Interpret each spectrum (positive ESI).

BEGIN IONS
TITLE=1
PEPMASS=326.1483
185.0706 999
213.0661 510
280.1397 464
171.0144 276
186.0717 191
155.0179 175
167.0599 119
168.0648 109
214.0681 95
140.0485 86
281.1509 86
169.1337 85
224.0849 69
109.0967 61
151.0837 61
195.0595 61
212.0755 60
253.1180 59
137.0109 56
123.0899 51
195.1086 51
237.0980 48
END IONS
Likely formula C18H19N3O3 ([M+H]+, ion C18H20N3O3+). This scan alone may not settle the call. RT 530 s.
Peaks: 140.0485 = C10H6N+; 167.0599 = C11H7N2+; 168.0648 = C8H10NO3+; 185.0706 = C11H9N2O+; 213.0661 = C12H9N2O2+
Possible structures for C18H19N3O3 [M+H]+ (probability): CCC(C)C(NC(=O)c1cc2c(cn1)[nH]c1ccccc12)C(=O)O 0.10; CCC(C)C(NC(=O)c1nccc2c1[nH]c1ccccc12)C(=O)O (in silico) 0.09; CC(C)CC(NC(=O)c1cc2c(cn1)[nH]c1ccccc12)C(=O)O 0.04; something else 0.77

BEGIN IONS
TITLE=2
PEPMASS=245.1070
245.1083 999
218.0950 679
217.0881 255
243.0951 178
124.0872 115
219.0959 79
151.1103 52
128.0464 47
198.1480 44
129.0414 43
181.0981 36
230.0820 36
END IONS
Likely formula C17H12N2 ([M+H]+, ion C17H13N2+). This scan alone may not settle the call. RT 479 s.
Peaks: 217.0881 = C16H11N+•; 218.0950 = C16H12N+ (HCN lost); 245.1083 = C17H13N2+ (precursor)

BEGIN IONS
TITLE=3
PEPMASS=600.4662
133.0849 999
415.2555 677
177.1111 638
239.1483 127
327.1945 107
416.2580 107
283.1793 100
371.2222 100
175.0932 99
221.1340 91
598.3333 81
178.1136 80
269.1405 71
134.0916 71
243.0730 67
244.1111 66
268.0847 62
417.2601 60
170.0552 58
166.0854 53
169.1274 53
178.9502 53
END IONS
Tentatively Polidocanol, CCCCCCCCCCCCOCCOCCOCCOCCOCCOCCOCCOCCOCCO or a related isomer (C30H62O10, [M+NH4]+). This scan alone may not settle the call. RT 543 s.
Peaks: 133.0849 = C6H13O3+; 166.0854 = C9H12NO2+; 177.1111 = C8H17O4+; 239.1483 = C10H23O6+
Possible structures for C30H62O10 [M+NH4]+ (probability): Polidocanol, CCCCCCCCCCCCOCCOCCOCCOCCOCCOCCOCCOCCOCCO 0.54; something else 0.46

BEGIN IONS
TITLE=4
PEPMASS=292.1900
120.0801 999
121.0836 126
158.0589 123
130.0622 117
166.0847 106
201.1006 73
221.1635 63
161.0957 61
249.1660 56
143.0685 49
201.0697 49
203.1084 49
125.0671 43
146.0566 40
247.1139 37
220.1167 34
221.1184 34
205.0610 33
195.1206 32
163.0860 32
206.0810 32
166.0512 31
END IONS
Likely formula C17H25NO3 ([M+H]+, ion C17H26NO3+). Class: Carboxylic acids and derivatives. This scan alone may not settle the call. RT 509 s.
Peaks: 120.0801 = C8H10N+; 158.0589 = C10H8NO+; 161.0957 = C11H13O+; 166.0847 = C9H12NO2+

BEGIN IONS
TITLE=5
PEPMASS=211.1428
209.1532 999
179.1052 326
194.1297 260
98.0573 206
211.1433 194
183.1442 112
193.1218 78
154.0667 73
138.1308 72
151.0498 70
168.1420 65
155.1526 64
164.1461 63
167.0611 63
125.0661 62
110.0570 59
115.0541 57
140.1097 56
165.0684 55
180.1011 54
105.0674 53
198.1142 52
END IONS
Ion formula probably C11H19N2O2+. The call may need more than this one scan. Much of the strong signal is not assigned to this ion. RT 478 s.

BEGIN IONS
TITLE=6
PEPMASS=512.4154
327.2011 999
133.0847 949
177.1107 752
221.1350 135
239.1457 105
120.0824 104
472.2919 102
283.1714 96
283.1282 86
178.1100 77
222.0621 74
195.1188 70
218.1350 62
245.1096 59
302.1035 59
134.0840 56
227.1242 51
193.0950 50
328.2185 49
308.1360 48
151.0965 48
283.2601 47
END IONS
Ion formula probably C26H58NO8+. This scan alone may not settle the call. RT 547 s.
Peaks: 133.0847 = C6H13O3+; 151.0965 = C6H15O4+; 177.1107 = C8H17O4+; 327.2011 = C14H31O8+
Possible structures for C26H54O8 [M+NH4]+ (probability): Dodecylheptaglycol, CCCCCCCCCCCCOCCOCCOCCOCCOCCOCCOCCO 0.28; something else 0.72

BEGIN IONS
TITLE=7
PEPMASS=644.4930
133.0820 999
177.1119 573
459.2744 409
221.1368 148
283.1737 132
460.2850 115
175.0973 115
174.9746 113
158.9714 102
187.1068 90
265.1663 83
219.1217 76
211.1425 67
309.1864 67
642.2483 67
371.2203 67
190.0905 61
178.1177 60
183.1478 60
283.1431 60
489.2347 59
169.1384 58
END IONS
Ion formula probably C32H70NO11+. Much of the strong signal is not assigned to this ion. RT 544 s.

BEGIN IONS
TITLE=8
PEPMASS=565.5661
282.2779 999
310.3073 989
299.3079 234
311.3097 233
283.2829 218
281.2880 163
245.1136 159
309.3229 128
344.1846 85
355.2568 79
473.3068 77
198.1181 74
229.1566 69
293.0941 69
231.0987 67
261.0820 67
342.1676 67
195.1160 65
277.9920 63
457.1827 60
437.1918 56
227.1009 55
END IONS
Ion formula probably C36H73N2O2+. RT 532 s.

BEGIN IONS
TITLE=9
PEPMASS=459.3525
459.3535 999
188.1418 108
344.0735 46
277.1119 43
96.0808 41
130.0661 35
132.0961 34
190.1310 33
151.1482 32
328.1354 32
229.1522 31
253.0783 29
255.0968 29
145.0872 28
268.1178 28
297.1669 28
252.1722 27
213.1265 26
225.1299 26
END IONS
Low-mass fragments fit 151.1482 C11H19+, 96.0808 C6H10N+. No formula scored well. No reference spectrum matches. RT 521 s.

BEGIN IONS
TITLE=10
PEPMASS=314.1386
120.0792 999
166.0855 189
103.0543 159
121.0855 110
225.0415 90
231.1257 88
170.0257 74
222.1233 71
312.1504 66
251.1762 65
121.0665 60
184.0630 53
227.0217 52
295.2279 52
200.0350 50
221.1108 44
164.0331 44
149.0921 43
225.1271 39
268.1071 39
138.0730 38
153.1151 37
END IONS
Likely formula C18H19NO4 ([M+H]+, ion C18H20NO4+). RT 475 s.

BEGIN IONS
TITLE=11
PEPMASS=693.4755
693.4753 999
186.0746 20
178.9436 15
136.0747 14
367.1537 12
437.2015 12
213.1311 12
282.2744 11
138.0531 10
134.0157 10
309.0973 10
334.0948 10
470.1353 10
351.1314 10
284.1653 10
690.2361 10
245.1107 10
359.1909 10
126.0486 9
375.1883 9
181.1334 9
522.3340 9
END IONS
Ion formula probably C34H70NaO12+. This ion alone may not settle the call. RT 541 s.

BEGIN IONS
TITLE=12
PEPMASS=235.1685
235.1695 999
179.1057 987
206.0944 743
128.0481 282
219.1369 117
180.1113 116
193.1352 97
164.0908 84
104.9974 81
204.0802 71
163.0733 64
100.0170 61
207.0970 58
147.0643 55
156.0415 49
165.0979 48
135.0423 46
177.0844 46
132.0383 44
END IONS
3,5-Ditert-butyl-4-hydroxybenzaldehyde, CC(C)(C)c1cc(C=O)cc(C(C)(C)C)c1O; C15H22O2, [M+H]+. No standard was run. RT 506 s.

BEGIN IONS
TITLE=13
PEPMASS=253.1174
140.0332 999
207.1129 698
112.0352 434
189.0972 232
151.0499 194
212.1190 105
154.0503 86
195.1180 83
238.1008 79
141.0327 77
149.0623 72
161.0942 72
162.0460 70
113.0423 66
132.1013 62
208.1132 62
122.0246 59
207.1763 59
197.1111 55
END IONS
Losses from the precursor: CH2O2 to 207.1129. Low-mass fragments fit 154.0503 C7H8NO3+, 140.0332 C6H6NO3+. No formula scored well. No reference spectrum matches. RT 474 s.

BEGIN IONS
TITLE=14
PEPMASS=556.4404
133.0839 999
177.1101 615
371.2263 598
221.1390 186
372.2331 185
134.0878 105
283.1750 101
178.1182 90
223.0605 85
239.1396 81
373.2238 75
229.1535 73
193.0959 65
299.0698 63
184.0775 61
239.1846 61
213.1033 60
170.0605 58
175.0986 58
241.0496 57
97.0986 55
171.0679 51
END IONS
Ion formula probably C28H62NO9+. This scan alone may not settle the call. Much of the strong signal is not assigned to this ion. RT 545 s.

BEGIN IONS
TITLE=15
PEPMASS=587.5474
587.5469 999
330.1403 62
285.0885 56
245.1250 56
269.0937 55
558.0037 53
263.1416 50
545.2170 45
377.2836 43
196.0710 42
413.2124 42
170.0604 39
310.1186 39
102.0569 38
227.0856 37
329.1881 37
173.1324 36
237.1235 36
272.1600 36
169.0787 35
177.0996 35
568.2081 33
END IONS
Ion formula probably C36H72N2NaO2+. This ion alone may not settle the call. RT 533 s.

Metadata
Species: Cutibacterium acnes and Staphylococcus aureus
MS platform: maXis
Material: culture supernatant XAD16 extract
Medium: BHI liquid medium
Treatment: coculture
Method: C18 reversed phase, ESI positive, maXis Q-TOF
Strain: KPA171202 and JE2
Setting: anaerobic culture
Title: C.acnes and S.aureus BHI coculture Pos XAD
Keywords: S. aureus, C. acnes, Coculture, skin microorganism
